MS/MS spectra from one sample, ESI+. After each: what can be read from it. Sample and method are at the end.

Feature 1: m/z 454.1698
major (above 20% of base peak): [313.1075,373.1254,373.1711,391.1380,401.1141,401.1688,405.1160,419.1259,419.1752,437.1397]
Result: Formula: undetermined. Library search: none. Retention 4.4 min.

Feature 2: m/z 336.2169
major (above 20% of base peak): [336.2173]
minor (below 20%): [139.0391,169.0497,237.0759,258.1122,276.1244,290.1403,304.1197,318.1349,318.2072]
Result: Tentative composition C19H30NO4+. This scan alone may not settle the call. Retention 4.4 min.

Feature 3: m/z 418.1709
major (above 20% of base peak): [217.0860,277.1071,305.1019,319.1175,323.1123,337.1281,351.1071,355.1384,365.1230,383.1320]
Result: Ion C18H28NO10+, likely [M+NH4]+ of C18H24O10; structure open. Retention 4.5 min.
Annotated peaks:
365.1230 = C18H21O8+ (2 H2O + NH3 lost)
337.1281 = C17H21O7+ (CH7NO3 lost)
323.1123 = C16H19O7+ (C2H9NO3 lost)
319.1175 = C17H19O6+ (CH9NO4 lost)
305.1019 = C16H17O6+ (C2H11NO4 lost)
277.1071 = C15H17O5+ (C3H11NO5 lost)
217.0860 = C13H13O3+

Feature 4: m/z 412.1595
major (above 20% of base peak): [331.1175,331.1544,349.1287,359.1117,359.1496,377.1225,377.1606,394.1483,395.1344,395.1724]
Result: Composition C19H26NO9+; not identified further. Retention 4.5 min.
Annotated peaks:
395.1344 = C19H23O9+ (NH3 lost)
349.1287 = C18H21O7+ (CH5NO2 lost)
331.1175 = C18H19O6+ (CH7NO3 lost)

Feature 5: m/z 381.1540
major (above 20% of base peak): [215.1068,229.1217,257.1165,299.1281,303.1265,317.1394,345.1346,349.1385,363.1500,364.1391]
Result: Neutral losses: 2 H2O to 345.1346, CH2O2 + H2O to 317.1394. Formula: undetermined. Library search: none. Retention 4.5 min.

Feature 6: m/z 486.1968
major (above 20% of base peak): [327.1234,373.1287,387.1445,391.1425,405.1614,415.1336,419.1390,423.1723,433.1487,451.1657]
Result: Ion C22H32NO11+, likely [M+NH4]+ of C22H28O11; structure open. Retention 4.5 min.

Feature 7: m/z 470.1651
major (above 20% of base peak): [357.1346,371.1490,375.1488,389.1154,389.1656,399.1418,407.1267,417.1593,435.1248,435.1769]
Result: Tentative composition C21H28NO11+. This ion alone may not settle the call. Retention 4.6 min.

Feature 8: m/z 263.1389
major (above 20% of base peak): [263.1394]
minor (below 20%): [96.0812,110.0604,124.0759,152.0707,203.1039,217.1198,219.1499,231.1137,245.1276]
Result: Tentative composition C14H19N2O3+. This scan alone may not settle the call. Retention 4.6 min.
Annotated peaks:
263.1394 = C14H19N2O3+ (precursor)
231.1137 = C13H15N2O2+ (CH4O lost)
219.1499 = C13H19N2O+ (CO2 lost)
152.0707 = C8H10NO2+ (C6H9NO lost)
124.0759 = C7H10NO+ (C7H9NO2 lost)
110.0604 = C6H8NO+ (C8H11NO2 lost)
96.0812 = C6H10N+ (C8H9NO3 lost)

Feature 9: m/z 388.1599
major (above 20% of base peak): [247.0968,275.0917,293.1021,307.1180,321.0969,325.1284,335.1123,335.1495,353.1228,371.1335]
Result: Ion C17H26NO9+, likely [M+NH4]+ of C17H22O9; structure open. Likely class: Prenol lipids. Retention 4.6 min.
Annotated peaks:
371.1335 = C17H23O9+ (NH3 lost)
335.1123 = C17H19O7+ (2 H2O + NH3 lost)
325.1284 = C16H21O7+ (CH5NO2 lost)
321.0969 = C16H17O7+ (CH9NO2 lost)
307.1180 = C16H19O6+ (CH7NO3 lost)
293.1021 = C15H17O6+ (C2H9NO3 lost)
275.0917 = C15H15O5+ (C2H11NO4 lost)
247.0968 = C14H15O4+ (C3H11NO5 lost)

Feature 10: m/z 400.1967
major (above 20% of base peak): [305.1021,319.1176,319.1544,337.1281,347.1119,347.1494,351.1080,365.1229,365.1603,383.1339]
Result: Ion C19H30NO8+, likely [M+NH4]+ of C19H26O8; structure open. Retention 4.7 min.
Annotated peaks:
365.1603 = C19H25O7+ (H2O + NH3 lost)
347.1494 = C19H23O6+ (2 H2O + NH3 lost)
337.1281 = C17H21O7+ (C2H9NO lost)
319.1544 = C18H23O5+ (CH7NO3 lost)
319.1176 = C17H19O6+ (C2H11NO2 lost)
305.1021 = C16H17O6+ (C3H13NO2 lost)

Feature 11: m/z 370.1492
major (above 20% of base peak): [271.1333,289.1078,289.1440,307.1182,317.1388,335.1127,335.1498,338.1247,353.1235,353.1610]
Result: Composition C17H24NO8+; not identified further. Retention 4.7 min.
Annotated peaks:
353.1235 = C17H21O8+ (NH3 lost)
338.1247 = C16H20NO7+ (CH4O lost)
335.1127 = C17H19O7+ (H2O + NH3 lost)
307.1182 = C16H19O6+ (CH5NO2 lost)
289.1078 = C16H17O5+ (CH7NO3 lost)

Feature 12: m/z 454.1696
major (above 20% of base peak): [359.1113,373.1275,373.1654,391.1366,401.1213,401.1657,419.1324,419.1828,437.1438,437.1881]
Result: Tentative composition C21H28NO10+. This scan alone may not settle the call. Retention 4.8 min.

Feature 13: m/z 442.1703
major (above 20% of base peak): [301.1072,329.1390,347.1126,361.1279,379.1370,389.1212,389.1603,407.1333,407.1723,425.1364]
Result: Ion C20H28NO10+, likely [M+NH4]+ of C20H24O10; structure open. Retention 4.9 min.
Annotated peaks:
347.1126 = C18H19O7+ (C2H9NO3 lost)
329.1390 = C19H21O5+ (CH7NO5 lost)
301.1072 = C17H17O5+ (C3H11NO5 lost)

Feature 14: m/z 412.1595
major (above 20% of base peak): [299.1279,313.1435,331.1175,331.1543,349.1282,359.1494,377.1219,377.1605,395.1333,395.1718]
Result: Composition C19H26NO9+; not identified further. Retention 4.9 min.

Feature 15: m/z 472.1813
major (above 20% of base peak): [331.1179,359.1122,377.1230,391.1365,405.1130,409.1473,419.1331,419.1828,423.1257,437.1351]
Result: Ion C21H30NO11+, likely [M+NH4]+ of C21H26O11; structure open. Retention 4.9 min.

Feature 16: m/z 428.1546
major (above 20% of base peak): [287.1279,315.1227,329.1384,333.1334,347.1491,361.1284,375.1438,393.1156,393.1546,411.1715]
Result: Ion C19H26NO10+, likely [M+NH4]+ of C19H22O10; structure open. Retention 4.9 min.

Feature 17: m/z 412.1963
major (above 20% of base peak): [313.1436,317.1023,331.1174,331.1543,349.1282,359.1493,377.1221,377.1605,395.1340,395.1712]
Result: Neutral losses: NH3 to 395.1712, H2O + NH3 to 377.1605. Formula: undetermined. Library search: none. Retention 4.9 min.

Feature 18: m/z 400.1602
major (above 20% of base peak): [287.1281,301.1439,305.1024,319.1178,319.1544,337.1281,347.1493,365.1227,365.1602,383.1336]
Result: Ion C18H26NO9+, likely [M+NH4]+ of C18H22O9; structure open. Retention 5.0 min.
Annotated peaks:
383.1336 = C18H23O9+ (NH3 lost)
337.1281 = C17H21O7+ (CH5NO2 lost)
319.1178 = C17H19O6+ (CH7NO3 lost)
305.1024 = C16H17O6+ (C2H9NO3 lost)
287.1281 = C17H19O4+ (CH7NO5 lost)

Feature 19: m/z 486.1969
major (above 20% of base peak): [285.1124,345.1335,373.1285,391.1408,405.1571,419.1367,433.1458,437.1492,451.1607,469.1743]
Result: Ion C22H32NO11+, likely [M+NH4]+ of C22H28O11; structure open. Retention 5.0 min.

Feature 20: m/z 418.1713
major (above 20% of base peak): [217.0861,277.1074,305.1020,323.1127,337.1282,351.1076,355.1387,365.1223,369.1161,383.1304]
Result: Ion C18H28NO10+, likely [M+NH4]+ of C18H24O10; structure open. Retention 5.0 min.
Annotated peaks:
355.1387 = C17H23O8+ (CH5NO2 lost)
351.1076 = C17H19O8+ (CH9NO2 lost)
337.1282 = C17H21O7+ (CH7NO3 lost)
323.1127 = C16H19O7+ (C2H9NO3 lost)
305.1020 = C16H17O6+ (C2H11NO4 lost)
277.1074 = C15H17O5+ (C3H11NO5 lost)
217.0861 = C13H13O3+

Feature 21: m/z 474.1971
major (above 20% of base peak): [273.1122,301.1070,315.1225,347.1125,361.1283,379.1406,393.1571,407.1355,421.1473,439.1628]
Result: Composition C21H32NO11+; not identified further. Retention 5.0 min.

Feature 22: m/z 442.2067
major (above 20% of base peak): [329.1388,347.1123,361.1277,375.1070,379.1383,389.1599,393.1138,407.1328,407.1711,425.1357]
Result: Ion C21H32NO9+, likely [M+NH4]+ of C21H28O9; structure open. Retention 5.0 min.

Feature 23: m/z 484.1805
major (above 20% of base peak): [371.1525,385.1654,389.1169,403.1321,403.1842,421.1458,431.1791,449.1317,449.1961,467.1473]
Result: Tentative composition C22H30NO11+. Retention 5.1 min.

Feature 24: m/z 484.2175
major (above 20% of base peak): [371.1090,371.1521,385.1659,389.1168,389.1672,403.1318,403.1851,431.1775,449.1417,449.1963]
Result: Composition C23H34NO10+; not identified further. Much of the strong signal is not assigned to this ion. Retention 5.2 min.

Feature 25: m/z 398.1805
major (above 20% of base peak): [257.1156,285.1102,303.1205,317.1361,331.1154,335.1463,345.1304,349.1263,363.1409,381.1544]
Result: Composition C19H28NO8+; not identified further. This scan alone may not settle the call. Retention 5.3 min.

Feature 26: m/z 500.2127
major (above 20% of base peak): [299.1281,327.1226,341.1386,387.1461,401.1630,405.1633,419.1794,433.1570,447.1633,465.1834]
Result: Tentative composition C23H34NO11+. Retention 5.3 min.

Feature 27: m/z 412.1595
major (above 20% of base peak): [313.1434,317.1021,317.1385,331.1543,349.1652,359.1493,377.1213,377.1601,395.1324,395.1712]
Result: Composition C19H26NO9+; not identified further. Retention 5.3 min.

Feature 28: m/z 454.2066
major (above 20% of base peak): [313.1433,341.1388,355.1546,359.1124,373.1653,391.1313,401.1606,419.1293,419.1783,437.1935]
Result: Composition C22H32NO9+; not identified further. Retention 5.3 min.

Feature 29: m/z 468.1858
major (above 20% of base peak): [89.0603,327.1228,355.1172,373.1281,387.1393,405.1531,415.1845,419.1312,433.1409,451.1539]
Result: Tentative composition C22H30NO10+. Retention 5.4 min.

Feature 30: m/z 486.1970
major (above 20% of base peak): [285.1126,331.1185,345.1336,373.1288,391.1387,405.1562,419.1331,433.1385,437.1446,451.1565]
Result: Ion C22H32NO11+, likely [M+NH4]+ of C22H28O11; structure open. This scan alone may not settle the call. Retention 5.4 min.
Annotated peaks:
437.1446 = C21H25O10+ (CH7NO lost)
405.1562 = C21H25O8+ (CH7NO3 lost)
391.1387 = C20H23O8+ (C2H9NO3 lost)
373.1288 = C20H21O7+ (C2H11NO4 lost)
345.1336 = C19H21O6+ (C3H11NO5 lost)

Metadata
Source given for the study: environmental samples
Instrument: Q Exactive
Preparation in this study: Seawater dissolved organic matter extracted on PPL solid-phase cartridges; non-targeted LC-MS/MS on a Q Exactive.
Extract: PPL solid-phase extraction
Material: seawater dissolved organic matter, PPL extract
Setting: California Current Ecosystem, summer 2019
Dataset: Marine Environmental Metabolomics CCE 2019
